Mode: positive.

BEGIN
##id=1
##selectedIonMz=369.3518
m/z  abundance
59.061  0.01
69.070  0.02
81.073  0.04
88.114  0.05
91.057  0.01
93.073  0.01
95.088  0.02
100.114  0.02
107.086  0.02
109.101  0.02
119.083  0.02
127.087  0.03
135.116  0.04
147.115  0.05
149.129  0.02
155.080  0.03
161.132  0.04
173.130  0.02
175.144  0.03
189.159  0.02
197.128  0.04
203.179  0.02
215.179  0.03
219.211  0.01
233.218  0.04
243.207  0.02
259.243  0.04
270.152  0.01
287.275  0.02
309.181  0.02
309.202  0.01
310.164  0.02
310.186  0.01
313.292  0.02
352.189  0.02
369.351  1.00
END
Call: Ion formula C27H45+; adduct and structure open. RT = 8.7 min

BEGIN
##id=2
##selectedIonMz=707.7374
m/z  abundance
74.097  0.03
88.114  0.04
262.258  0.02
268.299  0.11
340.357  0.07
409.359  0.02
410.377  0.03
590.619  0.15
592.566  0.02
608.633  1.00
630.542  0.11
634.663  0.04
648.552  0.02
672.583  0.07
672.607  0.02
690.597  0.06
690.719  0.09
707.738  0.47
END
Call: Candidate ion formulas, none certain: C46H95N2O2+ (score 0.23, explains 42%). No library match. RT = 8.8 min

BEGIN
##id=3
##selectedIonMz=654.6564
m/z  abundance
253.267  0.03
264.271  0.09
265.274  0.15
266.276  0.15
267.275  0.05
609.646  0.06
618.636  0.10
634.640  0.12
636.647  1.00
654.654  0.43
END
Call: Best ion formula, uncertain: C42H86NO3+. What was isolated is the M+2 isotope of that ion. RT = 8.9 min

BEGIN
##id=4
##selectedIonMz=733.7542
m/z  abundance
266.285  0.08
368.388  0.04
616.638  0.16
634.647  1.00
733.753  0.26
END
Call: Candidate ion formulas, none certain: C48H97N2O2+ (score 0.50, explains 95%). If C48H97N2O2+: assigned ions: 634.647 C42H84NO2+, 616.638 C42H82NO+, 266.285 C18H36N+. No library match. RT = 8.9 min

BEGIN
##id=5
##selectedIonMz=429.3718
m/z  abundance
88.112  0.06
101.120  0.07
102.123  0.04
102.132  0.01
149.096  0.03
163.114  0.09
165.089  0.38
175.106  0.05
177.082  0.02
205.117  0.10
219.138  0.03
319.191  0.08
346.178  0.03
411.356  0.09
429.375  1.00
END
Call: Best ion formula, uncertain: C29H49O2+. RT = 8.7 min

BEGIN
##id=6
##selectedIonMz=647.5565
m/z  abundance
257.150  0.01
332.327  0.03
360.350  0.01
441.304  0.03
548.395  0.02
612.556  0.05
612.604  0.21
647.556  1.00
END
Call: Best ion formula, uncertain: C39H76NaO5+. RT = 8.8 min

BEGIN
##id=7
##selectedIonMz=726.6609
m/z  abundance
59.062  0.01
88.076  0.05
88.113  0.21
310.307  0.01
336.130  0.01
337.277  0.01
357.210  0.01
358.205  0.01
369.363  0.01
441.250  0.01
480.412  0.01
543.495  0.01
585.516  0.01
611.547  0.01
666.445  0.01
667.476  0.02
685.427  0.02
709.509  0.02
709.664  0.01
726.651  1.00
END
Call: Small ions: 88.113 C5H14N+, 88.076 C4H10NO+. Formula: undetermined. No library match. RT = 8.7 min

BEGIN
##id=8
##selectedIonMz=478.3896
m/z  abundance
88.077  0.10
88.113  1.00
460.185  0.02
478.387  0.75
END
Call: Best ion formula, uncertain: C29H52NO4+. This scan alone may not settle the call. RT = 8.8 min

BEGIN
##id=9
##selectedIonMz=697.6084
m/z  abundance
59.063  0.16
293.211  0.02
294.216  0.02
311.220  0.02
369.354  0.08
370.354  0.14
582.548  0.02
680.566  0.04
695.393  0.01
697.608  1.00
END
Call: Reads as inorganic or metal-containing ion. This scan alone may not settle the call. Estimated probability 0.78. RT = 8.7 min

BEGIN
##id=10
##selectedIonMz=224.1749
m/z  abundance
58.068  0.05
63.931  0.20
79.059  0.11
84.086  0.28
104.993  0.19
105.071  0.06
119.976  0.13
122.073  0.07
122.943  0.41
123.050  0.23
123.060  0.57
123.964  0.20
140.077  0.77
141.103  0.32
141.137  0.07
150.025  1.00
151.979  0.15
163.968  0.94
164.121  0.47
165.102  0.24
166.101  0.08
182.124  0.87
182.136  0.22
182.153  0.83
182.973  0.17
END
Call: Precursor loses C3H9N to 165.102. Small ions: 141.103 C7H13N2O+. Formula: undetermined. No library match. RT = 8.8 min

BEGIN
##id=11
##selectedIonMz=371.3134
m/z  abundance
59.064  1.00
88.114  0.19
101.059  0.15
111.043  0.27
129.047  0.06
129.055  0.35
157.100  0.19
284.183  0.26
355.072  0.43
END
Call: Ion formula C22H43O4+; adduct and structure open. This scan alone may not settle the call. RT = 8.7 min

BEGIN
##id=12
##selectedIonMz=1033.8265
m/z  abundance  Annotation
282.277  0.16
308.294  0.35  C20H38NO+
310.310  0.22  C20H40NO+
330.270  0.02
589.549  0.04
609.520  0.12
609.550  0.04
611.540  0.25
637.552  0.14
748.535  0.08
750.531  0.02
776.526  0.02
819.668  0.03
938.551  0.04
1016.803  1.00  C61H111NO8P+ (loss of NH3)
END
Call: Best ion formula, uncertain: C61H114N2O8P+. Estimated probability 0.65. RT = 8.7 min.
Candidates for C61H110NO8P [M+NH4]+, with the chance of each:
CCC=CCC=CCC=CCC=CCC=CCCCCCCCCCCCCCCCCCCCCCC(=O)OCC(O)COP(=O)(O)OCCNC(=O)CCCCCCCCCC=CCCCCCC (14%)
CCCCC=CCCCCCCCCCCCCOCC(COP(=O)(O)OCCNC(=O)CCCCCCCCCC=CCCCCCC)OC(=O)CCCC=CCC=CCC=CCC=CCCCCC (12%)
not listed (74%)

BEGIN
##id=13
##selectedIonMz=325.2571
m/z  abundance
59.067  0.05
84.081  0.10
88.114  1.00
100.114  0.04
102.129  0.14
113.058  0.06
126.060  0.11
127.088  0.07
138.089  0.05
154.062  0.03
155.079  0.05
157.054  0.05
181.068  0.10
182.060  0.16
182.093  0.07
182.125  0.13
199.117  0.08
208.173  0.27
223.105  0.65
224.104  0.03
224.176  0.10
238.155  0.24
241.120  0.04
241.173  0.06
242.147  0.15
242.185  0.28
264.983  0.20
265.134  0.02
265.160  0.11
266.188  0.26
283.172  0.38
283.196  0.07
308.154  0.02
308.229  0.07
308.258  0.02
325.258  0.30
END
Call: Small ions: 102.129 C6H16N+, 84.081 C5H10N+. Formula: undetermined. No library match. RT = 9.0 min

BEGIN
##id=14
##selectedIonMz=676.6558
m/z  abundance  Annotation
262.257  0.04
264.270  0.20  C18H34N+
282.274  0.02
290.283  0.10  C20H36N+
292.301  0.12  C20H38N+
328.322  0.03
366.326  0.04
367.332  0.26
383.330  0.02
384.341  0.02
385.343  0.30
403.355  0.06
504.417  0.03
616.169  0.05
628.643  0.03
640.631  0.07
640.658  0.02
658.649  1.00  C44H84NO2+ (loss of H2O)
659.580  0.07
END
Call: A weak lead: Cer 44:2;O2, C44H85NO3, [M+H]+. Estimated probability 0.59. RT = 8.9 min

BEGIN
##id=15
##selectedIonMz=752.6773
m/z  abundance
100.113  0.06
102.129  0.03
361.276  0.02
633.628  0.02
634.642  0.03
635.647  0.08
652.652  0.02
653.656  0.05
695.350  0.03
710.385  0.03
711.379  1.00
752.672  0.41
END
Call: Best ion formula, uncertain: C46H90NO6+. This scan alone may not settle the call. Some main peaks are unassigned, so the spectrum may be mixed. RT = 8.9 min

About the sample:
Source: Homo sapiens
Method: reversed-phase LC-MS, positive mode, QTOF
Material: plasma
Treatment: peak exercise
Clinical group: healthy control
Dataset: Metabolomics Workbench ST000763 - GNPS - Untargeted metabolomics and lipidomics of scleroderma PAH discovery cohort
Tags: Metabolomics Workbench, ST000763, MS analysis
